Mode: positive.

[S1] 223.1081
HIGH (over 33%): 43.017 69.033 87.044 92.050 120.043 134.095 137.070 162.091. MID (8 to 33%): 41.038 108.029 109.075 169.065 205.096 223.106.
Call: C11H15N2O3+; most likely C11H14N2O3 as [M+H]+. No structure assigned. tR 0.8 min.
Peaks: 41.038 C3H5+; 43.017 C2H3O+; 69.033 C4H5O+; 87.044 C4H7O2+; 92.050 C6H6N+; 109.075 C6H9N2+; 120.043 C7H6NO+; 134.095 C9H12N+; 137.070 C7H9N2O+; 162.091 C10H12NO+; 205.096 C11H13N2O2+; 223.106 C11H15N2O3+ (precursor)
Structure candidates for C11H14N2O3 [M+H]+, most likely first: CC(=N)C=C(C=CNC(=O)C1CC1)C(=O)O: 0.06; 4-(4-hydroxybutanoylamino)benzamide, NC(=O)c1ccc(NC(=O)CCCO)cc1: 0.05; something else: 0.89

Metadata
Organism: Thapsia garganica
Preparation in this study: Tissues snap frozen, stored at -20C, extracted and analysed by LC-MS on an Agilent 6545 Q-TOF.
Data set: Thapsia Chemical Defense
Accession: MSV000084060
